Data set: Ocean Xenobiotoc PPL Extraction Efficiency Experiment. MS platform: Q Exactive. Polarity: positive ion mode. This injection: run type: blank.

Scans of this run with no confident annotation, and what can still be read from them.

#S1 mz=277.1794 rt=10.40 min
235.169, 100 (C15H23O2+); 277.180, 86 (precursor); 179.107, 12 (C11H15O2+); 219.138, 2
Result: Ion C17H25O3+, likely [M+H]+ of C17H24O3; structure open. Confidence 0.74.
Structure candidates for C17H24O3 [M+H]+, most likely first: (3,6-ditert-butyl-2-formylphenyl) acetate, CC(=O)Oc1c(C(C)(C)C)ccc(C(C)(C)C)c1C=O 9% | (2,6-ditert-butyl-4-formylphenyl) acetate, CC(=O)Oc1c(C(C)(C)C)cc(C=O)cc1C(C)(C)C 4% | CC(=O)OC=C1C=C(C(C)(C)C)C(=O)C(C(C)(C)C)=C1 3% | none of these 84%

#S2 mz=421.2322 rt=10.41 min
421.232, 100 (precursor); 146.982, 38 (C2H5NaO4P+); 321.144, 33 (C12H27NaO6P+); 80.948, 13; 90.977, 10; 221.055, 10 (C6H15NaO5P+); 216.923, 6; 158.964, 5; 203.044, 5 (C6H13NaO4P+); 226.951, 3
Result: Likely Tri(butoxyethyl)phosphate, CCCCOCCOP(=O)(OCCOCCCC)OCCOCCCC (C18H39O7P, [M+Na]+). Likely class: Organic phosphoric acids and derivatives. Confidence 0.87.
Structure candidates for C18H39O7P [M+Na]+, most likely first: Tri(butoxyethyl)phosphate, CCCCOCCOP(=O)(OCCOCCCC)OCCOCCCC 87% | none of these 13%

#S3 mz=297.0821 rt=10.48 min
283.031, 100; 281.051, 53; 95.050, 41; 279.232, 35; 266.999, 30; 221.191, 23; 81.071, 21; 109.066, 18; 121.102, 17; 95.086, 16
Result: Small ions: 95.086 C7H11+, 95.050 C6H7O+, 81.071 C6H9+.

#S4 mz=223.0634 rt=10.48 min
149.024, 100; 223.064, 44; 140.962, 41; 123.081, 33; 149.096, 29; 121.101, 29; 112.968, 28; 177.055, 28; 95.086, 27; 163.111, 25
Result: Small ions: 95.086 C7H11+.

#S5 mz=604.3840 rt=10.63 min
177.127, 100 (C12H17O+ (piece *Cc1cc(C)c(O)c(C(C)(C)C)c1)); 263.164, 56 (C16H23O3+ (piece *CCOC(=O)CCc1cc(C)c(O)c(C(C)(C)C)c1)); 207.102, 52 (C12H15O3+); 87.045, 34 (C4H7O2+); 121.065, 16 (C8H9O+); 163.075, 10 (C10H11O2+); 219.138, 8 (C14H19O2+ (piece *C(=O)CCc1cc(C)c(O)c(C(C)(C)C)c1)); 572.414, 3; 475.231, 2
Result: Likely Cc1cc(CCC(=O)OCCOCCOCCOC(=O)CCc2cc(C)c(O)c(C(C)(C)C)c2)cc(C(C)(C)C)c1O (C34H50O8, [M+NH4]+). Likely class: Benzene and substituted derivatives. Confidence 0.85.
Structure candidates for C34H50O8 [M+NH4]+, most likely first: Cc1cc(CCC(=O)OCCOCCOCCOC(=O)CCc2cc(C)c(O)c(C(C)(C)C)c2)cc(C(C)(C)C)c1O 85% | none of these 15%

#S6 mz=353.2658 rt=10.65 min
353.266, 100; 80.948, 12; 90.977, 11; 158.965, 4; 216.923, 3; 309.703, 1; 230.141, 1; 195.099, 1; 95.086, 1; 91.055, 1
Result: Small ions: 95.086 C7H11+, 91.055 C7H7+.

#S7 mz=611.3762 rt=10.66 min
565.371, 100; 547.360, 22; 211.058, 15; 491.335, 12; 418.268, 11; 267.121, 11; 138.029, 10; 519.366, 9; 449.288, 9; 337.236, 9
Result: Precursor loses CH2O2 to 565.371.

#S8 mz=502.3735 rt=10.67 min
89.060, 100; 133.086, 67; 121.065, 56 (C8H9O+); 359.206, 50 (C18H31O7+); 165.091, 43 (C10H13O2+); 291.231, 36; 485.347, 35 (C27H49O7+); 85.102, 27 (C6H13+); 247.205, 25; 177.113, 18
Result: [M+NH4]+ of C27H48O7; a weak lead is CCCCCCCCCc1ccc(OCCOCCOCCOCCOCCOCCO)cc1 or something close to it. Likely class: Benzene and substituted derivatives. Confidence 0.51.
Structure candidates for C27H48O7 [M+NH4]+, most likely first: CCCCCCC(C)(C)c1ccc(OCCOCCOCCOCCOCCOCCO)cc1 21% | CCCCCCCCCc1ccc(OCCOCCOCCOCCOCCOCCO)cc1 14% | none of these 65%
